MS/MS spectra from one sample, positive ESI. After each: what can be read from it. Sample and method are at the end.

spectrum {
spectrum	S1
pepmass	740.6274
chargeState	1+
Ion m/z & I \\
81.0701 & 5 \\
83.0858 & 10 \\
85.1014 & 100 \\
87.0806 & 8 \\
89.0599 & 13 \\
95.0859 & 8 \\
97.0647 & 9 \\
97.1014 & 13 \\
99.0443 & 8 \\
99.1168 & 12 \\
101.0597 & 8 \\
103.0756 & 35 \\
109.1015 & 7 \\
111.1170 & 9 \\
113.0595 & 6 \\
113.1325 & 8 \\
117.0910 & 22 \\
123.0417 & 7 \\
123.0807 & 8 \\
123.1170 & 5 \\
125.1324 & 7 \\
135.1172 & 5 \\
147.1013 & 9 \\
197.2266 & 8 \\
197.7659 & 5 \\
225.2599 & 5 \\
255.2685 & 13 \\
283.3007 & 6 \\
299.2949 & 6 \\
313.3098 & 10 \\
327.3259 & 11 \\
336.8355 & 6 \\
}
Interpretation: Best ion formula, uncertain: C40H86NO10+. Observed at 410 s.
Annotated peaks: 81.0701: C6H9+; 83.0858: C6H11+; 85.1014: C6H13+; 87.0806: C5H11O+; 95.0859: C7H11+; 97.0647: C6H9O+; 97.1014: C7H13+; 99.0443: C5H7O2+; 99.1168: C7H15+; 101.0597: C5H9O2+; 103.0756: C5H11O2+; 109.1015: C8H13+; 111.1170: C8H15+; 113.0595: C6H9O2+; 113.1325: C8H17+; 117.0910: C6H13O2+; 123.0807: C8H11O+; 123.1170: C9H15+; 125.1324: C9H17+; 135.1172: C10H15+; 147.1013: C7H15O3+; 197.2266: C14H29+; 255.2685: C17H35O+; 283.3007: C19H39O+; 299.2949: C19H39O2+; 313.3098: C20H41O2+; 327.3259: C21H43O2+

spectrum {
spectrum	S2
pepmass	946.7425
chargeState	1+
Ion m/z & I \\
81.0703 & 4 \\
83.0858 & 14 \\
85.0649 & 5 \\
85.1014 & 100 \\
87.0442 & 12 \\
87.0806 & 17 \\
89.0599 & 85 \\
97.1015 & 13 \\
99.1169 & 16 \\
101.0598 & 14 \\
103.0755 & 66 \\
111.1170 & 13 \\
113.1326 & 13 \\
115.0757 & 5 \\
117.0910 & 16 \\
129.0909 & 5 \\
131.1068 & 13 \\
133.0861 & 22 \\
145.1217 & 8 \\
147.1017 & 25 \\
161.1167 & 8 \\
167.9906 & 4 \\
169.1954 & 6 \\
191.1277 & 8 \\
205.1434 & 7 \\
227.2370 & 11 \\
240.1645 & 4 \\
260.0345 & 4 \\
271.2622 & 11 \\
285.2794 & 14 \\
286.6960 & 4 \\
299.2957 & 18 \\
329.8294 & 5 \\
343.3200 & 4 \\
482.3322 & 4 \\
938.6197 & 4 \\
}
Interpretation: Fragments with one fitting formula: 169.1954 C12H25+, 113.1326 C8H17+, 111.1170 C8H15+, 99.1169 C7H15+, 97.1015 C7H13+, 89.0599 C4H9O2+, 87.0442 C4H7O2+, 85.1014 C6H13+, 83.0858 C6H11+. Often a marker: 89.0599 (polyethylene glycol unit); isomers are possible. Observed at 377 s.

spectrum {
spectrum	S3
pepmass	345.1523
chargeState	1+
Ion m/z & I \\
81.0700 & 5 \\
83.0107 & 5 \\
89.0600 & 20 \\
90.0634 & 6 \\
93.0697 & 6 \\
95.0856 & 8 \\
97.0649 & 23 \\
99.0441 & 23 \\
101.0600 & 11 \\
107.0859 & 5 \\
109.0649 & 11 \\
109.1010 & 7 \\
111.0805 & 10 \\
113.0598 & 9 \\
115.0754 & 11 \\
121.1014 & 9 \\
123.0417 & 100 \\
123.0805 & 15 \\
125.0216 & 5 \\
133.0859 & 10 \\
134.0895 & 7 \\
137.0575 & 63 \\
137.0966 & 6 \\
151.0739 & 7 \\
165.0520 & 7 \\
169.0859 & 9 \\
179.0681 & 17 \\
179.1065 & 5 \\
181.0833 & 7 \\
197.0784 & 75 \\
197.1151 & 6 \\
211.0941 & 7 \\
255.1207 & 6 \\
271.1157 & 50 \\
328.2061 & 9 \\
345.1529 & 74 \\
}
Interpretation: Likely formula C14H26O8 ([M+Na]+, ion C14H26NaO8+). Observed at 421 s.
Annotated peaks: 81.0700: C6H9+; 83.0107: C2H4NaO2+; 89.0600: C4H9O2+; 93.0697: C7H9+; 95.0856: C7H11+; 97.0649: C6H9O+; 99.0441: C5H7O2+; 101.0600: C5H9O2+; 107.0859: C8H11+; 109.0649: C7H9O+; 109.1010: C8H13+; 111.0805: C7H11O+; 113.0598: C6H9O2+; 115.0754: C6H11O2+; 121.1014: C9H13+; 123.0417: C5H8NaO2+; 123.0805: C8H11O+; 125.0216: C4H6NaO3+; 133.0859: C6H13O3+; 137.0575: C6H10NaO2+; 137.0966: C9H13O+; 151.0739: C7H12NaO2+; 165.0520: C7H10NaO3+; 169.0859: C9H13O3+; 179.0681: C8H12NaO3+; 179.1065: C11H15O2+; 181.0833: C8H14NaO3+; 197.0784: C8H14NaO4+; 197.1151: C9H18NaO3+; 211.0941: C9H16NaO4+; 255.1207: C11H20NaO5+ (C3H6O3 lost); 271.1157: C11H20NaO6+ (C3H6O2 lost); 345.1529: C14H26NaO8+ (precursor)

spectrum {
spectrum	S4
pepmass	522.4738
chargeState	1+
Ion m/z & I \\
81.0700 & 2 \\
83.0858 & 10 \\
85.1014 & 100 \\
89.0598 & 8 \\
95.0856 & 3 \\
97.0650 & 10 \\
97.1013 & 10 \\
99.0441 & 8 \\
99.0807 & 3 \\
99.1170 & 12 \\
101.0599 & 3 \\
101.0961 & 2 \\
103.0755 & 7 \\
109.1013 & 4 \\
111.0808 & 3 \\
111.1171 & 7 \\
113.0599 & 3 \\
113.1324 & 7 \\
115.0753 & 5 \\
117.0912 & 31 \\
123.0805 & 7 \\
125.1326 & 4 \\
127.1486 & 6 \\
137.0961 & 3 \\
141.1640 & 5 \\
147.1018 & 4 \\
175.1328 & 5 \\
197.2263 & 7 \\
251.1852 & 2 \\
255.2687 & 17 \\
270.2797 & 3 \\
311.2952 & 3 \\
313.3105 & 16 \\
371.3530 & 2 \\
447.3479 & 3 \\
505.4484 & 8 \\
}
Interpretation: Likely formula C29H60O6 ([M+NH4]+, ion C29H64NO6+). A better scan would help confirm this. Observed at 382 s.
Candidates for C29H60O6 [M+NH4]+, with the chance of each: CCCCCCCCCCCCCCOCC(C)OCC(C)OCC(C)OCC(C)OCC(C)O (in silico), p=0.13; not listed, p=0.87
Annotated peaks: 83.0858: C6H11+; 85.1014: C6H13+; 97.0650: C6H9O+; 97.1013: C7H13+; 99.0441: C5H7O2+; 99.1170: C7H15+; 103.0755: C5H11O2+; 109.1013: C8H13+; 111.1171: C8H15+; 113.1324: C8H17+; 115.0753: C6H11O2+; 117.0912: C6H13O2+; 123.0805: C8H11O+; 125.1326: C9H17+; 127.1486: C9H19+; 141.1640: C10H21+; 147.1018: C7H15O3+; 175.1328: C9H19O3+; 197.2263: C14H29+; 255.2687: C17H35O+; 505.4484: C29H61O6+ (NH3 lost)

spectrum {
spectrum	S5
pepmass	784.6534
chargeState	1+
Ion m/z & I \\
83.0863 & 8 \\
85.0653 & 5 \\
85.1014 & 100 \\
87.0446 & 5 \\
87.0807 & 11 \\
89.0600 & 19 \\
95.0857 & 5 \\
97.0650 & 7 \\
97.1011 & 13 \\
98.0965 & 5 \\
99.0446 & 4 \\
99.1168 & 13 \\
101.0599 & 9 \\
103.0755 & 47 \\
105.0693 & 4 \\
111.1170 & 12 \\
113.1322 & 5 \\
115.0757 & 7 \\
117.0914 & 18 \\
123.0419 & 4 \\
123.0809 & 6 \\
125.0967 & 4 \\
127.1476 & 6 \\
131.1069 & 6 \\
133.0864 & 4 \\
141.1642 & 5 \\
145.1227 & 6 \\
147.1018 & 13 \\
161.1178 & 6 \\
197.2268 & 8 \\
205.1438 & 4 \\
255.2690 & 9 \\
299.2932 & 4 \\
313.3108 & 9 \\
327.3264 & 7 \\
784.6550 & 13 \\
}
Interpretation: Fragments with one fitting formula: 161.1178 C8H17O3+, 127.1476 C9H19+, 111.1170 C8H15+, 99.1168 C7H15+, 97.1011 C7H13+, 95.0857 C7H11+, 89.0600 C4H9O2+, 85.1014 C6H13+, 83.0863 C6H11+. Often a marker: 89.0600 (polyethylene glycol unit); isomers are possible. Observed at 406 s.

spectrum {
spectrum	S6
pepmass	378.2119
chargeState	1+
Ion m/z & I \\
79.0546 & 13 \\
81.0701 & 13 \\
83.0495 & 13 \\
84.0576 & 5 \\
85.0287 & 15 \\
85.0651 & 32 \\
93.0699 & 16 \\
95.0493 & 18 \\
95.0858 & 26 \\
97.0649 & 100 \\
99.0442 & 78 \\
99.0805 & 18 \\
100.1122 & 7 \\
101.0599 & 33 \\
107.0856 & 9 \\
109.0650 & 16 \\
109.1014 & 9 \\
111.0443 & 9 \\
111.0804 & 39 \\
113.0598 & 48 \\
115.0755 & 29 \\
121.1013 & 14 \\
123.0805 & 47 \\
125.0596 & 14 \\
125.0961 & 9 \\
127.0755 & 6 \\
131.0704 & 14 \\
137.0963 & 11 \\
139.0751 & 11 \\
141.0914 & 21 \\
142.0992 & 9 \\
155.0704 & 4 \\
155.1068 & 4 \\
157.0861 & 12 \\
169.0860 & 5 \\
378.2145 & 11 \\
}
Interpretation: Best ion formula, uncertain: C17H32NO8+. Observed at 422 s.
Annotated peaks: 79.0546: C6H7+; 81.0701: C6H9+; 83.0495: C5H7O+; 85.0287: C4H5O2+; 85.0651: C5H9O+; 93.0699: C7H9+; 95.0493: C6H7O+; 95.0858: C7H11+; 97.0649: C6H9O+; 99.0442: C5H7O2+; 99.0805: C6H11O+; 101.0599: C5H9O2+; 107.0856: C8H11+; 109.0650: C7H9O+; 109.1014: C8H13+; 111.0443: C6H7O2+; 111.0804: C7H11O+; 113.0598: C6H9O2+; 115.0755: C6H11O2+; 121.1013: C9H13+; 123.0805: C8H11O+; 125.0596: C7H9O2+; 125.0961: C8H13O+; 127.0755: C7H11O2+; 131.0704: C6H11O3+; 137.0963: C9H13O+; 139.0751: C8H11O2+; 141.0914: C8H13O2+; 155.0704: C8H11O3+; 155.1068: C9H15O2+; 157.0861: C8H13O3+; 169.0860: C9H13O3+; 378.2145: C17H32NO8+ (precursor)

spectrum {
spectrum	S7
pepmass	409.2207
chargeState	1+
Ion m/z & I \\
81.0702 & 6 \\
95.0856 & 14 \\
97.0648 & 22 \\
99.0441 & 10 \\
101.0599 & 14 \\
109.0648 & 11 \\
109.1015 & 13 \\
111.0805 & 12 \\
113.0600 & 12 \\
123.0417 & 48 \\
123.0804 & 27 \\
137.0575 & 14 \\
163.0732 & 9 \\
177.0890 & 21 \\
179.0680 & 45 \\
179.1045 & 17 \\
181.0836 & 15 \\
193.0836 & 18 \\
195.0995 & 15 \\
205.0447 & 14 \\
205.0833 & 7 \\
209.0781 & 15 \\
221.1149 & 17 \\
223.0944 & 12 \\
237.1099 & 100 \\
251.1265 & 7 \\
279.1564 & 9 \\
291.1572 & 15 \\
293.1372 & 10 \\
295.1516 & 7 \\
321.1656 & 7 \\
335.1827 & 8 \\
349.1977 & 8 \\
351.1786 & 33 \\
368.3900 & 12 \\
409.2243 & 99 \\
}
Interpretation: Fragments with one fitting formula: 109.1015 C8H13+, 95.0856 C7H11+, 81.0702 C6H9+. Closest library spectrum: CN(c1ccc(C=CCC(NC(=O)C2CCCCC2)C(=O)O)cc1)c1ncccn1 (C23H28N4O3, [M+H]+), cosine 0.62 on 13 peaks; too weak to name it. Observed at 414 s.

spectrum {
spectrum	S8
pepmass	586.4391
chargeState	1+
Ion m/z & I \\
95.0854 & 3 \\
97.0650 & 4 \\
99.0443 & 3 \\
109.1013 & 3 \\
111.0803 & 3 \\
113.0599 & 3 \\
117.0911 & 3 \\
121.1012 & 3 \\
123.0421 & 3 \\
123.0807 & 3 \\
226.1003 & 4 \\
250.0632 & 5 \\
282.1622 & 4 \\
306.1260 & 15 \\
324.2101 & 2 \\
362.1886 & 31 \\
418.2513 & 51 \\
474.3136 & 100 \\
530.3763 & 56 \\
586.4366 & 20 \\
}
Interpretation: Likely formula C36H60NO3P ([M+H]+, ion C36H61NO3P+). Class: Benzene and substituted derivatives. Observed at 420 s.
Candidates for C36H60NO3P [M+H]+, with the chance of each: CCCCN(CCCC)P(=O)(Oc1ccc(C(C)(C)C)cc1C(C)(C)C)Oc1ccc(C(C)(C)C)cc1C(C)(C)C (in silico), p=0.11; CC(C)(C)c1cc(C(C)(C)C)c(OP(N)(=O)Oc2c(C(C)(C)C)cc(C(C)(C)C)cc2C(C)(C)C)c(C(C)(C)C)c1 (in silico), p=0.03; not listed, p=0.86
Annotated peaks: 250.0632: C12H13NO3P+; 362.1886: C20H29NO3P+; 418.2513: C24H37NO3P+; 474.3136: C28H45NO3P+; 530.3763: C32H53NO3P+ (C4H8 lost); 586.4366: C36H61NO3P+ (precursor)

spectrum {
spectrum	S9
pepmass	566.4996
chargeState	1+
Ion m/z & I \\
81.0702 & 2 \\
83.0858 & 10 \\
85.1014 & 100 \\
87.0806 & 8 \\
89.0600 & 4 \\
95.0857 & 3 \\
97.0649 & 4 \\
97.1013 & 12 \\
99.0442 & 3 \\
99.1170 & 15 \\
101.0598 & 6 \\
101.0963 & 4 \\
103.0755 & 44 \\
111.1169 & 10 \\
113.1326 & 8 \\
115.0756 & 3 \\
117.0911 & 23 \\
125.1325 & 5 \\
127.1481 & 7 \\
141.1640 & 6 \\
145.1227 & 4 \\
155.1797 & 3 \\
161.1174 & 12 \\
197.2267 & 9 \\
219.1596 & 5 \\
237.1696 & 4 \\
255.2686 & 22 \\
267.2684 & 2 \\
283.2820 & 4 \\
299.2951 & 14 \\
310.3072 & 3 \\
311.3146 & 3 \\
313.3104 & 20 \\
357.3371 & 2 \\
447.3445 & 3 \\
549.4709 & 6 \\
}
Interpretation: Likely formula C31H64O7 ([M+NH4]+, ion C31H68NO7+). Class: Organooxygen compounds. A better scan would help confirm this. Observed at 379 s.
Annotated peaks: 83.0858: C6H11+; 85.1014: C6H13+; 87.0806: C5H11O+; 97.1013: C7H13+; 99.1170: C7H15+; 101.0598: C5H9O2+; 103.0755: C5H11O2+; 111.1169: C8H15+; 113.1326: C8H17+; 117.0911: C6H13O2+; 125.1325: C9H17+; 127.1481: C9H19+; 141.1640: C10H21+; 145.1227: C8H17O2+; 161.1174: C8H17O3+; 197.2267: C14H29+; 219.1596: C11H23O4+; 237.1696: C11H25O5+; 255.2686: C17H35O+; 299.2951: C19H39O2+; 549.4709: C31H65O7+ (NH3 lost)

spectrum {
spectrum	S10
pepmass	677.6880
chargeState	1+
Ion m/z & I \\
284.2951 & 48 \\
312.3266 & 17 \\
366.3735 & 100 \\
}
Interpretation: Formula candidates: C44H89N2O2+ (score 0.54, explains 96%). Top candidate: [M+H]+ of C44H88N2O2. Under C44H89N2O2+: peaks explained: 366.3735 C24H48NO+, 312.3266 C20H42NO+, 284.2951 C18H38NO+. Observed at 384 s.

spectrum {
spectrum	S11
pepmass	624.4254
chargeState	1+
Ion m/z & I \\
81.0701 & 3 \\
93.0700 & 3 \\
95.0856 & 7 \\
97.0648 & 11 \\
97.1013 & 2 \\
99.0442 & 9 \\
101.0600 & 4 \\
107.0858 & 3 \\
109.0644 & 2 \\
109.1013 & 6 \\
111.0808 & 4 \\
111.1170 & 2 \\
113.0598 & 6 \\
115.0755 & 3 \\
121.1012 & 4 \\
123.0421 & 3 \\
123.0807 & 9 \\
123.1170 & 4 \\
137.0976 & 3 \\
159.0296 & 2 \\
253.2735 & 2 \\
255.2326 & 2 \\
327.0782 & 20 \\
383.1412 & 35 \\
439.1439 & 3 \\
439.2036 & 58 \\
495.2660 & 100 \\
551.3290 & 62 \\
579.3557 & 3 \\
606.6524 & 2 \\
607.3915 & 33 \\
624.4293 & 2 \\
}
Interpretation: Fragments with one fitting formula: 109.1013 C8H13+, 95.0856 C7H11+. Observed at 408 s.

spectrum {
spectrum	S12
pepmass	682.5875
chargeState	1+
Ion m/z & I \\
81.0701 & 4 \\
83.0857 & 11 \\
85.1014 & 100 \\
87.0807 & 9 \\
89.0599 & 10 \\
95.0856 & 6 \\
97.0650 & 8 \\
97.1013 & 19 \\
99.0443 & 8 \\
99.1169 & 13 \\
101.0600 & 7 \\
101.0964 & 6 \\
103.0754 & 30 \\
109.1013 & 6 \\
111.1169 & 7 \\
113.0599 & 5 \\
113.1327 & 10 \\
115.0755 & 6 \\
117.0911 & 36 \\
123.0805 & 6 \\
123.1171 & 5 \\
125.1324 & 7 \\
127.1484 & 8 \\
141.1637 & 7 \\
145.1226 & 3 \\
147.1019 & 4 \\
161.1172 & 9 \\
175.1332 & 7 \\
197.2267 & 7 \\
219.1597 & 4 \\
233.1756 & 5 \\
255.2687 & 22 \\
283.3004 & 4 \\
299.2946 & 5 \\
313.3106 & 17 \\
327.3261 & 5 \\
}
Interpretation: Fragments with one fitting formula: 141.1637 C10H21+, 127.1484 C9H19+, 125.1324 C9H17+, 113.1327 C8H17+, 111.1169 C8H15+, 109.1013 C8H13+, 99.1169 C7H15+, 97.1013 C7H13+, 95.0856 C7H11+, 89.0599 C4H9O2+, 85.1014 C6H13+, 83.0857 C6H11+. Formula candidates: C41H81NO4P+ (score 0.17, explains 100%). Observed at 399 s.

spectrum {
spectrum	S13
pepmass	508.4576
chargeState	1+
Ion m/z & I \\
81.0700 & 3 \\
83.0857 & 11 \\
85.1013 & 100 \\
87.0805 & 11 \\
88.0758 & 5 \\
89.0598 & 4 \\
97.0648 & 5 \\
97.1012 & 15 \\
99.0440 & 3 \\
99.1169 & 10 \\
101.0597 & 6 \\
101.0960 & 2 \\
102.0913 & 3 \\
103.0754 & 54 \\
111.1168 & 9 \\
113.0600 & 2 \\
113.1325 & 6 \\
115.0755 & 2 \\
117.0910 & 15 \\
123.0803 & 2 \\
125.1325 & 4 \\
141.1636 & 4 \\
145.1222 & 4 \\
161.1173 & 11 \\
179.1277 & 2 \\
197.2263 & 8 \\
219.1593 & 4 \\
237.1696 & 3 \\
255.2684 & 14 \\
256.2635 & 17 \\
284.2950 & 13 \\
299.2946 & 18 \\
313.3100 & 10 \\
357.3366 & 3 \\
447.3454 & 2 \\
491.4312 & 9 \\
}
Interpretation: Likely formula C28H58O6 ([M+NH4]+, ion C28H62NO6+). Observed at 370 s.
Annotated peaks: 83.0857: C6H11+; 85.1013: C6H13+; 87.0805: C5H11O+; 97.0648: C6H9O+; 97.1012: C7H13+; 99.1169: C7H15+; 101.0597: C5H9O2+; 103.0754: C5H11O2+; 111.1168: C8H15+; 113.1325: C8H17+; 117.0910: C6H13O2+; 125.1325: C9H17+; 141.1636: C10H21+; 145.1222: C8H17O2+; 161.1173: C8H17O3+; 197.2263: C14H29+; 219.1593: C11H23O4+; 255.2684: C17H35O+; 256.2635: C16H34NO+; 491.4312: C28H59O6+ (NH3 lost)

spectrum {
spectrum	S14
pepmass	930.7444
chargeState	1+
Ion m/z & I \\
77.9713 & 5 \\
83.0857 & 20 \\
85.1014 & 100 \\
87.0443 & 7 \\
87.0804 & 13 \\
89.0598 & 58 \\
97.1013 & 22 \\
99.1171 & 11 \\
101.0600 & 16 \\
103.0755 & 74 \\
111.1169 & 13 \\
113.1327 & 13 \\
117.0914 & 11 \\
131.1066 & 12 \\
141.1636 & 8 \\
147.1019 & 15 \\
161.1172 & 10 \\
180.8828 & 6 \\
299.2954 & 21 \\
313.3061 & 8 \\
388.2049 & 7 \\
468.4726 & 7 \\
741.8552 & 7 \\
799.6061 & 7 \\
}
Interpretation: Fragments with one fitting formula: 141.1636 C10H21+, 113.1327 C8H17+, 111.1169 C8H15+, 99.1171 C7H15+, 97.1013 C7H13+, 89.0598 C4H9O2+, 87.0443 C4H7O2+, 85.1014 C6H13+, 83.0857 C6H11+. Often a marker: 89.0598 (polyethylene glycol unit); isomers are possible. Observed at 404 s.

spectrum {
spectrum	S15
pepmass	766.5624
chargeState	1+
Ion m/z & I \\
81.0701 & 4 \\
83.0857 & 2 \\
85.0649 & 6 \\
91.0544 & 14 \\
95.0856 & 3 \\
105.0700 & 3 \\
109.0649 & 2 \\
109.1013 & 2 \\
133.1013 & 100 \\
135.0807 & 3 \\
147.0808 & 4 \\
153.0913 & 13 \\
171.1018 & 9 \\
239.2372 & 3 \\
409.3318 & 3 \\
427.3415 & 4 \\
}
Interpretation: Fragments with one fitting formula: 133.1013 C10H13+, 91.0544 C7H7+. Observed at 435 s.

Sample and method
Organism or sample type: Marinobacter
Acquired on: Q Exactive
Preparation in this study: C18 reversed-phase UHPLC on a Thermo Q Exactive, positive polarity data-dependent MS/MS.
Dataset: Bacterial inhibitory zone exp 20190118
